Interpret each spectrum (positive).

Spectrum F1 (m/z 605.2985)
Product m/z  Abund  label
84.044  64  C4H6NO+
84.081  259  C5H10N+
86.097  999  C5H12N+
97.947  50
102.055  155  C4H8NO2+
129.102  415  C6H13N2O+
130.087  156  C6H12NO2+
147.113  163  C6H15N2O2+
185.145  46
186.124  158  C8H16N3O2+
203.067  46  C7H11N2O5+
204.134  471  C8H18N3O3+
219.251  55
243.135  66  C12H15N6+
273.127  185
315.167  153
508.230  53
605.298  917  precursor
Interpretation: Ion C25H45N6O9S+, likely [M+H]+ of C25H44N6O9S; structure open. Class: Polypeptides. Retention time: 125 s.

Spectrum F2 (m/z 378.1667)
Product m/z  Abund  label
88.039  96  C3H6NO2+
120.081  410  C8H10N+
125.071  136  C6H9N2O+
166.086  201  C9H12NO2+
167.082  155  C8H11N2O2+
185.092  999  C8H13N2O3+
196.061  117  C9H10NO4+
213.087  399  C9H13N2O4+
227.118  42  C14H15N2O+
263.139  568  C14H19N2O3+
301.118  226  C16H17N2O4+ (loss of C2H7NO2)
343.129  177  C18H19N2O5+ (loss of H2O + NH3)
360.156  58  C18H22N3O5+ (loss of H2O)
378.167  191  precursor
Interpretation: [M+H]+ of C18H23N3O6; a weak lead is Asp-Pro-Phe, NC(CC(=O)O)C(=O)N1CCCC1C(=O)NC(Cc1ccccc1)C(=O)O or something close to it. Class: Polypeptides. Retention time: 123 s.
Candidates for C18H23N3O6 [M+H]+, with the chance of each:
  0.54 Asp-Pro-Phe, NC(CC(=O)O)C(=O)N1CCCC1C(=O)NC(Cc1ccccc1)C(=O)O
  0.46 none of these

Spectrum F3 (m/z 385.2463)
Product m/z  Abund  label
86.097  274  C5H12N+
87.056  39
116.071  53  C5H10NO2+
127.087  563  C6H11N2O+
129.102  76  C6H13N2O+
143.119  32
155.082  999  C7H11N2O2+
169.134  160  C9H17N2O+
175.107  55  C7H15N2O3+
183.150  112  C10H19N2O+
189.124  42  C8H17N2O3+
197.128  106  C10H17N2O2+
211.143  114  C11H19N2O2+
215.140  35
226.154  97  C11H20N3O2+
229.155  92  C11H21N2O3+
240.170  38
246.095  164
254.150  155  C12H20N3O3+
264.106  106
268.166  74  C13H22N3O3+
272.161  756  C12H22N3O4+
286.176  279  C13H24N3O4+ (loss of C5H9NO)
340.260  52
385.247  501  precursor
Interpretation: Ion C18H33N4O5+, likely [M+H]+ of C18H32N4O5; structure open. Class: Polypeptides. Retention time: 128 s.

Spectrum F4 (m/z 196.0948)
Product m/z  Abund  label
84.081  616  C5H10N+
86.097  33
102.055  39
103.054  55  C8H7+ (loss of H8NNaO3)
110.071  51
111.092  32
113.964  373
116.071  34
120.081  999  C8H10N+ (loss of H5NaO3)
125.071  62
129.102  190
130.086  35
131.974  221
132.066  32
147.113  37
149.962  35
165.139  31
166.086  58
196.096  416  precursor
Interpretation: Ion C8H15NNaO3+, likely [M+Na]+ of C8H15NO3; structure open. Class: Carboxylic acids and derivatives. Retention time: 124 s.
Candidates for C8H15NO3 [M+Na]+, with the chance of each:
  0.37 N-acetyl-l-leucine, CC(=O)NC(CC(C)C)C(=O)O
  0.14 N-Acetyl-allo-isoleucine, CCC(C)C(NC(C)=O)C(=O)O
  0.49 none of these

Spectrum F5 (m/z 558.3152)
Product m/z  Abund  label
86.097  297  C5H12N+
129.102  57  C6H13N2O+
136.076  46  C8H10NO+
169.096  48
183.113  82  C9H15N2O2+
183.150  120  C10H19N2O+
185.093  42  C8H13N2O3+
199.107  58  C9H15N2O3+
201.123  210  C9H17N2O3+
211.109  100  C10H15N2O3+
211.144  82  C11H19N2O2+
217.119  999  C9H17N2O4+
229.119  128  C10H17N2O4+
229.155  46  C11H21N2O3+
231.098  46  C9H15N2O5+
237.074  50
300.190  83
411.251  48  C21H35N2O6+
Interpretation: Ion C25H44N5O9+, likely [M+H]+ of C25H43N5O9; structure open. Class: Polypeptides. Retention time: 124 s.

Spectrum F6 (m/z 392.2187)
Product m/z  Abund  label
84.045  93  C4H6NO+
84.081  116  C5H10N+
85.084  32
86.097  224  C5H12N+
98.060  33
102.055  36
104.053  55
116.071  117  C5H10NO2+
120.081  400  C8H10N+
129.103  41  C6H13N2O+
132.102  37
136.076  73  C8H10NO+
149.024  214  C8H5O3+
150.027  92
164.074  49
166.086  555  C9H12NO2+
167.081  35
181.097  403  C9H13N2O2+
182.081  56  C9H12NO3+
183.150  237  C10H19N2O+
199.108  35
209.092  332  C10H13N2O3+
211.145  177  C11H19N2O2+
226.156  39
263.139  146  C14H19N2O3+
264.143  104
279.134  999  C14H19N2O4+
392.219  189  precursor
Interpretation: [M+H]+ of C20H29N3O5; a weak lead is Ile-Pro-Tyr, CCC(C)C(N)C(=O)N1CCCC1C(=O)NC(Cc1ccc(O)cc1)C(=O)O or something close to it. Retention time: 128 s.

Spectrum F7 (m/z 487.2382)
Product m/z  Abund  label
84.045  134  C4H6NO+
86.097  735  C5H12N+
102.055  187  C4H8NO2+
116.071  37
127.086  42  C6H11N2O+
129.103  112  C6H13N2O+
132.102  98  C6H14NO2+
141.103  53  C7H13N2O+
144.066  233  C6H10NO3+
161.092  459  C6H13N2O3+
169.097  87  C8H13N2O2+
181.098  159  C9H13N2O2+
186.124  463  C8H16N3O2+
197.129  134  C10H17N2O2+
199.107  49  C9H15N2O3+
209.093  131  C10H13N2O3+
214.119  266  C9H16N3O3+
215.140  40  C10H19N2O3+
227.103  39
229.154  38
231.098  77  C9H15N2O5+
243.135  239  C11H19N2O4+
245.114  999  C10H17N2O5+
257.150  50  C12H21N2O4+
261.145  42  C11H21N2O5+
274.177  364  C12H24N3O4+
327.204  158  C15H27N4O4+
338.135  123  C15H20N3O6+
Interpretation: Ion C21H35N4O9+, likely [M+H]+ of C21H34N4O9; structure open. A better scan would help confirm this. Retention time: 122 s.

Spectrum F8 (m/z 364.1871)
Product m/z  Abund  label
84.045  40  C4H6NO+
116.071  56  C5H10NO2+
120.081  175  C8H10N+
127.087  57  C6H11N2O+
153.102  92  C8H13N2O+
155.082  69  C7H11N2O2+
166.087  115  C9H12NO2+
171.113  425  C8H15N2O2+
181.098  31
199.108  317  C9H15N2O3+
217.117  76
221.129  52  C12H17N2O2+
263.139  999  C14H19N2O3+
364.186  281  precursor
Interpretation: [M+H]+ of C18H25N3O5; probably Thr-Pro-Phe, CC(O)C(N)C(=O)N1CCCC1C(=O)NC(Cc1ccccc1)C(=O)O or a near isomer. Class: Polypeptides. Retention time: 121 s.
Candidates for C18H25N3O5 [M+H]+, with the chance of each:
  0.76 Thr-Pro-Phe, CC(O)C(N)C(=O)N1CCCC1C(=O)NC(Cc1ccccc1)C(=O)O
  0.24 none of these

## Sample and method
Organism: Bacillus subtilis
Acquired on: Q Exactive
Dataset: Bacillus-Fungus interaction IV
